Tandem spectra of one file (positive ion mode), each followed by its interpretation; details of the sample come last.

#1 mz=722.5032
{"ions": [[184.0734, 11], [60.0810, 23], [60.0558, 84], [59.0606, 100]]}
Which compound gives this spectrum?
Low-mass fragments fit 60.0810 C3H10N+, 59.0606 C2H7N2+. Energy setting: 27.5.

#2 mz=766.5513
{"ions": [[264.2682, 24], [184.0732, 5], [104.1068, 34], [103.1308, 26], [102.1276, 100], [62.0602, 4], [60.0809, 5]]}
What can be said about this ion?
Low-mass fragments fit 104.1068 C5H14NO+, 102.1276 C6H16N+. Energy setting: 27.5.

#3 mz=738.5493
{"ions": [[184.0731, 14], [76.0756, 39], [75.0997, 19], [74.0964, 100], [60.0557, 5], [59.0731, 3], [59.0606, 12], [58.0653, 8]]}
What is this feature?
Low-mass fragments fit 76.0756 C3H10NO+, 74.0964 C4H12N+, 59.0606 C2H7N2+, 58.0653 C3H8N+. Energy setting: 27.5.

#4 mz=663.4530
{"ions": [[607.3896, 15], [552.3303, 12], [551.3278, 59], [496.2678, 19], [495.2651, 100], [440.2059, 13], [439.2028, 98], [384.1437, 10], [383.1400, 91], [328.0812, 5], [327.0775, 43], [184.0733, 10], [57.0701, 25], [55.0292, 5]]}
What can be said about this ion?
[M+H]+ of C42H63O4P, probably Tris(2,4-di-tert-butylphenyl)phosphate, CC(C)(C)c1ccc(OP(=O)(Oc2ccc(C(C)(C)C)cc2C(C)(C)C)Oc2ccc(C(C)(C)C)cc2C(C)(C)C)c(C(C)(C)C)c1. Likely class: Organic phosphoric acids and derivatives. Confidence 0.80. Energy setting: 27.5.
Possible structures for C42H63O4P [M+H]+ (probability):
  Tris(2,4-di-tert-butylphenyl)phosphate, CC(C)(C)c1ccc(OP(=O)(Oc2ccc(C(C)(C)C)cc2C(C)(C)C)Oc2ccc(C(C)(C)C)cc2C(C)(C)C)c(C(C)(C)C)c1 (80%)
  other (20%)
Peak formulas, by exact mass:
  m/z 57.0701 C4H9+ (piece *C(C)(C)C)
  m/z 327.0775 C18H16O4P+
  m/z 383.1400 C22H24O4P+
  m/z 439.2028 C26H32O4P+
  m/z 495.2651 C30H40O4P+
  m/z 551.3278 C34H48O4P+
  m/z 607.3896 C38H56O4P+

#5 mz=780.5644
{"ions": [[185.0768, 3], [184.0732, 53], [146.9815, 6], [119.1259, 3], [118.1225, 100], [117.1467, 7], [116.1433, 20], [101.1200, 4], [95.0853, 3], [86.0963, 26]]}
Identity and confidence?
Ion formula probably C43H84KNO6P+. This ion alone may not settle the call. Confidence 0.76. Energy setting: 27.5.
Peak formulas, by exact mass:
  m/z 86.0963 C5H12N+
  m/z 116.1433 C7H18N+
  m/z 118.1225 C6H16NO+

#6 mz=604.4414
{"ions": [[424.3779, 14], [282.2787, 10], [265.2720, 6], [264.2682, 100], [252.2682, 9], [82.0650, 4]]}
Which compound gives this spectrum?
Tentatively the lipid HexCer 26:1;O3 (C32H61NO9, [M+H]+). Confidence 0.56. Energy setting: 27.5.
Peak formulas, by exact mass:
  m/z 252.2682 C17H34N+
  m/z 264.2682 C18H34N+
  m/z 282.2787 C18H36NO+
  m/z 424.3779 C26H50NO3+

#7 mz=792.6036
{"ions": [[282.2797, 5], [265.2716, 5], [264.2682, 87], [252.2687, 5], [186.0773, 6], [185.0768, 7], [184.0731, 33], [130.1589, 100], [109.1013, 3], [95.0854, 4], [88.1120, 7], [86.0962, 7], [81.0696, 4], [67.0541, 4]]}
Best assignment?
Low-mass fragments fit 130.1589 C8H20N+, 88.1120 C5H14N+, 86.0962 C5H12N+. Energy setting: 27.5.

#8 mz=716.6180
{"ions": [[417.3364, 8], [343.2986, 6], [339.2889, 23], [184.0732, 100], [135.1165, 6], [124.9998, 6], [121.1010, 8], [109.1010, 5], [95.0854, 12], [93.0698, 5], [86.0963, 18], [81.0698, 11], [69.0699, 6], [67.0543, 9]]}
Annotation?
Low-mass fragments fit 135.1165 C10H15+, 109.1010 C8H13+, 95.0854 C7H11+, 93.0698 C7H9+, 86.0963 C5H12N+, 81.0698 C6H9+, 69.0699 C5H9+, 67.0543 C5H7+. Energy setting: 27.5.
